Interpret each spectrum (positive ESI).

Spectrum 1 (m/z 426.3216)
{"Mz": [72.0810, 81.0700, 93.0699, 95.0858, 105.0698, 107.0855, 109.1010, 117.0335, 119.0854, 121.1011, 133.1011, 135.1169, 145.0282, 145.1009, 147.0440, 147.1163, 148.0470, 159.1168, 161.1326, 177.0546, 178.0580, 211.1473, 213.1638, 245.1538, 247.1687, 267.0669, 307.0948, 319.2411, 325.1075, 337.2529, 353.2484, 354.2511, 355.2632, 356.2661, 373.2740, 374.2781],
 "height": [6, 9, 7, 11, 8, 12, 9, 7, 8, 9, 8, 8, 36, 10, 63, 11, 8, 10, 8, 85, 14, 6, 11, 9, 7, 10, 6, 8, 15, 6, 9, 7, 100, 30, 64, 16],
 "assignment": ["", "C6H9+", "C7H9+", "C7H11+", "C8H9+", "C8H11+", "C8H13+", "C8H5O+", "C9H11+", "C9H13+", "C10H13+", "C10H15+", "C9H5O2+", "C11H13+", "C9H7O2+", "C11H15+", "", "C12H15+", "C12H17+", "C10H9O3+", "", "C16H19+", "C16H21+", "", "", "", "", "", "", "C24H33O+ (H11NO4 lost)", "", "", "C24H35O2+ (H9NO3 lost)", "", "C24H37O3+ (2 H2O + NH3 lost)", ""]}
Interpretation: [M+NH4]+ of C24H40O5; probably cholic acid, CC(CCC(=O)O)C1CCC2C3C(O)CC4CC(O)CCC4(C)C3CC(O)C12C or a near isomer. Class: Steroids and steroid derivatives. (p = 0.81). Observed at 3.8 min.
Ranked candidates for C24H40O5 [M+NH4]+: cholic acid, CC(CCC(=O)O)C1CCC2C3C(O)CC4CC(O)CCC4(C)C3CC(O)C12C: 0.11 | 3a,4b,12a-Trihydroxy-5b-cholanoic acid, CC(CCC(=O)O)C1CCC2C3CCC4C(O)C(O)CCC4(C)C3CC(O)C12C: 0.07 | 1,3,12-Trihydroxycholan-24-oic acid, CC(CCC(=O)O)C1CCC2C3CCC4CC(O)CC(O)C4(C)C3CC(O)C12C: 0.05 | 3beta,5alpha,6beta-Trihydroxycholan-24-oic Acid, CC(CCC(=O)O)C1CCC2C3CC(O)C4(O)CC(O)CCC4(C)C3CCC12C: 0.04 | avicholic acid, CC(CCC(=O)O)C1C(O)CC2C3C(O)CC4CC(O)CCC4(C)C3CCC21C: 0.04 | something else: 0.69

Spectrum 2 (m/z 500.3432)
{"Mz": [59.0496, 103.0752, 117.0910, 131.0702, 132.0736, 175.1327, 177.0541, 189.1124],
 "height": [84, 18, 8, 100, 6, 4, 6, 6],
 "assignment": ["C3H7O+", "C5H11O2+", "C6H13O2+", "C6H11O3+", "", "C9H19O3+", "C10H9O3+", "C9H17O4+"]}
Interpretation: Likely formula C23H46O10 ([M+NH4]+, ion C23H50NO10+). (p = 0.79). Observed at 3.8 min.

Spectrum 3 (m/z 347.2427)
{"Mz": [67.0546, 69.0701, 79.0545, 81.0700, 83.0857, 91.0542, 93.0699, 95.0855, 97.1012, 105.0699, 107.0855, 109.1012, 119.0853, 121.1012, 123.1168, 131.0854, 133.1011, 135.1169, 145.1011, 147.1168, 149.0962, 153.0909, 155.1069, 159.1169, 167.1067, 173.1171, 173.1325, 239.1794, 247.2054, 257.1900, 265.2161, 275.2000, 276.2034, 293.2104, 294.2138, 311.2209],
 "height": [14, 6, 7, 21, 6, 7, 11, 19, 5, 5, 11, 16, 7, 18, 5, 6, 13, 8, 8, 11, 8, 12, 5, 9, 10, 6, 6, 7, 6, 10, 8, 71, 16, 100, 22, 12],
 "assignment": ["C5H7+", "C5H9+", "C6H7+", "C6H9+", "C6H11+", "C7H7+", "C7H9+", "C7H11+", "C7H13+", "C8H9+", "C8H11+", "C8H13+", "C9H11+", "C9H13+", "C9H15+", "C10H11+", "C10H13+", "C10H15+", "C11H13+", "C11H15+", "C10H13O+ (C8H22O5 lost)", "C9H13O2+ (C9H22O4 lost)", "C9H15O2+ (C9H20O4 lost)", "C12H15+ (C6H20O6 lost)", "C10H15O2+ (C8H20O4 lost)", "C9H17O3+ (C9H18O3 lost)", "C13H17+ (C5H18O6 lost)", "", "C17H27O+ (CH8O5 lost)", "C18H25O+ (H10O5 lost)", "C17H29O2+ (CH6O4 lost)", "C18H27O2+ (H8O4 lost)", "", "C18H29O3+ (3 H2O lost)", "", "C18H31O4+ (2 H2O lost)"]}
Interpretation: Likely formula C18H34O6 ([M+H]+, ion C18H35O6+). Class: Fatty Acyls. (p = 1.00). Observed at 3.7 min.
Ranked candidates for C18H34O6 [M+H]+: Phloionic acid, O=C(O)CCCCCCCC(O)C(O)CCCCCCCC(=O)O: 0.30 | something else: 0.70

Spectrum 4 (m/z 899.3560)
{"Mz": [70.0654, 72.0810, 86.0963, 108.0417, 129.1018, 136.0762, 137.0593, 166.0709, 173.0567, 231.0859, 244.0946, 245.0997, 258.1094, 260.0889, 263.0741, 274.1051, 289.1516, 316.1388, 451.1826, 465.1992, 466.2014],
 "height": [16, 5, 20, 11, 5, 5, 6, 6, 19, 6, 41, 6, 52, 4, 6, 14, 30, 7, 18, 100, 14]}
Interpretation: Fragments with one fitting formula: 86.0963 C5H12N+, 70.0654 C4H8N+. Observed at 3.7 min.

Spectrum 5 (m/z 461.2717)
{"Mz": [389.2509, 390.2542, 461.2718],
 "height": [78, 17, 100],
 "assignment": ["C18H38NaO7+ (C3H4O2 lost)", "", "C21H42NaO9+ precursor"]}
Interpretation: Likely formula C21H42O9 ([M+Na]+, ion C21H42NaO9+). (p = 0.78). Observed at 3.7 min.
Ranked candidates for C21H42O9 [M+Na]+: CC(O)COC(C)COC(C)COC(C)COC(C)COC(C)COCCC(=O)O: 0.24 | CC(O)COC(C)COC(C)COC(C)COC(C)COC(C)COC(C)C(=O)O (in silico): 0.11 | something else: 0.65

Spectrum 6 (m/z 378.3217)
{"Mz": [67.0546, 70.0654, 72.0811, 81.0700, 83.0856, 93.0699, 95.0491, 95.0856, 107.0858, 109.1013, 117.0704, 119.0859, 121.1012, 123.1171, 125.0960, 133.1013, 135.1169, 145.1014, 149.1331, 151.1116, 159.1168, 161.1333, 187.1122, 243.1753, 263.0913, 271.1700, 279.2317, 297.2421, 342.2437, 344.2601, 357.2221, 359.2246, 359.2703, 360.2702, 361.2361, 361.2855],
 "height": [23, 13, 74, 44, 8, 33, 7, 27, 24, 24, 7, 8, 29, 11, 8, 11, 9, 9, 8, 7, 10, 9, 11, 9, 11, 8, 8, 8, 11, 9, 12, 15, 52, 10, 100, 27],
 "assignment": ["C5H7+", "", "", "C6H9+", "C6H11+", "C7H9+", "C6H7O+", "C7H11+", "C8H11+", "C8H13+", "C9H9+", "C9H11+", "C9H13+", "C9H15+", "C8H13O+", "C10H13+", "C10H15+", "C11H13+", "C11H17+", "C10H15O+", "C12H15+", "C12H17+", "", "", "", "", "C18H31O2+ (C2H13NO3 lost)", "C18H33O3+ (C2H11NO2 lost)", "", "", "", "", "", "", "", ""]}
Interpretation: Best ion formula, uncertain: C20H44NO5+. A better scan would help confirm this. (p = 0.74). Observed at 3.7 min.

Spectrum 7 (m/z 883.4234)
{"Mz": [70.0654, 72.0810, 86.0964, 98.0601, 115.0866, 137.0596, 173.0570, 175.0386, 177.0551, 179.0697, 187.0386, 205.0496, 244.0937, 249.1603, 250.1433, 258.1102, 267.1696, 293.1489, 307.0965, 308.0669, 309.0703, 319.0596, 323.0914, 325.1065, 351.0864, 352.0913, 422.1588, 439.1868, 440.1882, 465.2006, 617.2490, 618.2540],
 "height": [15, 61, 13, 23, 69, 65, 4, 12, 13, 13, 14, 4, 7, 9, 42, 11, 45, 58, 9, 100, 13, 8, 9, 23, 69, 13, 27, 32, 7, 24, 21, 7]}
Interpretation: Fragments with one fitting formula: 115.0866 C5H11N2O+, 98.0601 C5H8NO+, 86.0964 C5H12N+, 72.0810 C4H10N+, 70.0654 C4H8N+. Observed at 3.7 min.

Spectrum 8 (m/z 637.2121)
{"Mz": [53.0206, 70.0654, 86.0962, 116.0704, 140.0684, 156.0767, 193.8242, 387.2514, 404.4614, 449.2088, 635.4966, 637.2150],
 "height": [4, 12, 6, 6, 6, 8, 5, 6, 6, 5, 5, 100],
 "assignment": ["", "C4H8N+", "C5H12N+", "C5H10NO2+", "C5H11NNaO2+", "", "", "", "", "", "", "C34H34N2NaO9+ precursor"]}
Interpretation: Best ion formula, uncertain: C34H34N2NaO9+. Another ion of the same compound would help confirm this. (p = 0.76). Observed at 3.7 min.

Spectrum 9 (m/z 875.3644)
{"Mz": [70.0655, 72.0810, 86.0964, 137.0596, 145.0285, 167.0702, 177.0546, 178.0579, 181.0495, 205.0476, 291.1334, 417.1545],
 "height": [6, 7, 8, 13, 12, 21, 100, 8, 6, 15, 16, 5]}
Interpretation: Fragments with one fitting formula: 86.0964 C5H12N+, 72.0810 C4H10N+, 70.0655 C4H8N+. Observed at 3.8 min.

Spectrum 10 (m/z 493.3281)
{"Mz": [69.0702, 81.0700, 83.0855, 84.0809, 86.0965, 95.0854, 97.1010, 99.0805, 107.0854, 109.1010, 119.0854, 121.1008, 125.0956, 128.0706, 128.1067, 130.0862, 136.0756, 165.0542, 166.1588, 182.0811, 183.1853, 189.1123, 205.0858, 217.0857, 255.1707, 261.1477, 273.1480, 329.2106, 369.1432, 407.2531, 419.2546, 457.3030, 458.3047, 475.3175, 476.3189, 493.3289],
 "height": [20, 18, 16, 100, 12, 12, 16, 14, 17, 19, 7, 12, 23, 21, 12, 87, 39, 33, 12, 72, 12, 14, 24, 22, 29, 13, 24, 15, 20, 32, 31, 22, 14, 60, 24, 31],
 "assignment": ["C5H9+", "C6H9+", "C6H11+", "C5H10N+", "C5H12N+", "C7H11+", "C7H13+", "C6H11O+", "C8H11+", "C8H13+", "C9H11+", "C9H13+", "C8H13O+", "C6H10NO2+", "C7H14NO+", "C6H12NO2+", "C8H10NO+", "C9H9O3+", "C11H20N+", "C9H12NO3+", "C11H23N2+", "C9H17O4+", "C12H13O3+", "C13H13O3+", "C13H23N2O3+", "C16H21O3+", "C17H21O3+", "C21H29O3+ (C6H16N2O3 lost)", "", "C22H35N2O5+ (C5H10O lost)", "C23H35N2O5+ (C4H10O lost)", "", "", "C27H43N2O5+ (H2O lost)", "", "C27H45N2O6+ precursor"]}
Interpretation: Likely formula C27H44N2O6 ([M+H]+, ion C27H45N2O6+). (p = 0.77). Observed at 3.7 min.

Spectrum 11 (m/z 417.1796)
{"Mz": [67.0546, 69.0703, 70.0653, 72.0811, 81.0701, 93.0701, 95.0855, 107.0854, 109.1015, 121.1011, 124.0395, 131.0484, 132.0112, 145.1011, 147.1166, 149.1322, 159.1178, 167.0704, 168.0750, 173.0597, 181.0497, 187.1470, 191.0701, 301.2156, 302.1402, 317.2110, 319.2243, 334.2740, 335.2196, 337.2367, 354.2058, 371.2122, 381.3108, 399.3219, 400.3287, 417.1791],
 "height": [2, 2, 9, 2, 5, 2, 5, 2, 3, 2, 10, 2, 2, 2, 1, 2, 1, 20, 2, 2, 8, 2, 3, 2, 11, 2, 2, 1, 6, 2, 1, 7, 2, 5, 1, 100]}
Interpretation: Fragments with one fitting formula: 149.1322 C11H17+, 147.1166 C11H15+, 145.1011 C11H13+, 124.0395 C6H6NO2+, 121.1011 C9H13+, 109.1015 C8H13+, 107.0854 C8H11+, 95.0855 C7H11+, 93.0701 C7H9+, 81.0701 C6H9+, 72.0811 C4H10N+, 70.0653 C4H8N+, 69.0703 C5H9+, 67.0546 C5H7+. Candidate ion formulas, none certain: C25H25N2O4+ (score 0.16, explains 80%); C17H29N4O6S+ (score 0.09, explains 83%). Observed at 3.7 min.

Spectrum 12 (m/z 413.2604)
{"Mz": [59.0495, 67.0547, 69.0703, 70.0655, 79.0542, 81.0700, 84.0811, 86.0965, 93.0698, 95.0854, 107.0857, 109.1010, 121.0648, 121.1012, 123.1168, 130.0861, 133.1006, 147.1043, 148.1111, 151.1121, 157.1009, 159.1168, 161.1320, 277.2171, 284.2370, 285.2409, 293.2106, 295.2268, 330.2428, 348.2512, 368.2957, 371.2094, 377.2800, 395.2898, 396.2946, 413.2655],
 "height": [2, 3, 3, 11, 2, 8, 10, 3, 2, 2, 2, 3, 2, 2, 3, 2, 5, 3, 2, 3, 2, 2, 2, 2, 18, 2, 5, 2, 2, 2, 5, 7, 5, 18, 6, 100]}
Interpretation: Fragments with one fitting formula: 161.1320 C12H17+, 159.1168 C12H15+, 157.1009 C12H13+, 151.1121 C10H15O+, 133.1006 C10H13+, 123.1168 C9H15+, 121.1012 C9H13+, 121.0648 C8H9O+, 109.1010 C8H13+, 107.0857 C8H11+, 95.0854 C7H11+, 93.0698 C7H9+, 86.0965 C5H12N+, 84.0811 C5H10N+, 81.0700 C6H9+, 79.0542 C6H7+, 70.0655 C4H8N+, 69.0703 C5H9+, 67.0547 C5H7+, 59.0495 C3H7O+. Observed at 3.8 min.

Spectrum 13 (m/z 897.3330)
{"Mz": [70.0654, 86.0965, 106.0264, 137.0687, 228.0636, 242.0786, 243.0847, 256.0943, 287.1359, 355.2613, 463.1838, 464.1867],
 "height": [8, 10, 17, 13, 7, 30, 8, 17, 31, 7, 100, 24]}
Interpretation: Fragments with one fitting formula: 86.0965 C5H12N+, 70.0654 C4H8N+. Observed at 3.8 min.

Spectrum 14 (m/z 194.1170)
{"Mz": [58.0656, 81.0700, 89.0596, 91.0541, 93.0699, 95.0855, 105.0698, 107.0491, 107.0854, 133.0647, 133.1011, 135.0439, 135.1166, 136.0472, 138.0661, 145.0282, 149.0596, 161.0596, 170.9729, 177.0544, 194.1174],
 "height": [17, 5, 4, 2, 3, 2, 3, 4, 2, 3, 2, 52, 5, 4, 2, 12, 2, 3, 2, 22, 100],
 "assignment": ["C3H8N+ (C8H8O2 lost)", "C6H9+ (C5H7NO2 lost)", "", "C7H7+ (C4H9NO2 lost)", "C7H9+ (C4H7NO2 lost)", "C7H11+ (C4H5NO2 lost)", "C8H9+ (C3H7NO2 lost)", "C7H7O+ (C4H9NO lost)", "C8H11+ (C3H5NO2 lost)", "C9H9O+ (C2H7NO lost)", "C10H13+ (CH3NO2 lost)", "C8H7O2+ (C3H9N lost)", "C10H15+ (CHNO2 lost)", "", "", "", "C9H9O2+ (C2H7N lost)", "", "", "", "C11H16NO2+ precursor"]}
Interpretation: Best ion formula, uncertain: C11H16NO2+. (p = 0.79). Observed at 3.7 min.
Ranked candidates for C11H16NO2 [M]+: (4-carboxyphenyl)methyl-trimethylazanium, C[N+](C)(C)Cc1ccc(C(=O)O)cc1: 0.16 | something else: 0.84

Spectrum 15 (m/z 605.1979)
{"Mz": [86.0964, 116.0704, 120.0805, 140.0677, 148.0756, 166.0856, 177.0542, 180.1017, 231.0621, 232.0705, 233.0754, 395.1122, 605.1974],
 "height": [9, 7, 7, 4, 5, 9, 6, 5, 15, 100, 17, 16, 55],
 "assignment": ["", "", "", "", "", "", "C10H9O3+", "", "C11H12NaO4+", "C11H13NaO4+•", "", "", "C31H34NaO11+ precursor"]}
Interpretation: Best ion formula, uncertain: C31H34NaO11+. (p = 0.51). Observed at 3.8 min.

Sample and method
Source: Mus musculus
MS platform: Q Exactive
Preparation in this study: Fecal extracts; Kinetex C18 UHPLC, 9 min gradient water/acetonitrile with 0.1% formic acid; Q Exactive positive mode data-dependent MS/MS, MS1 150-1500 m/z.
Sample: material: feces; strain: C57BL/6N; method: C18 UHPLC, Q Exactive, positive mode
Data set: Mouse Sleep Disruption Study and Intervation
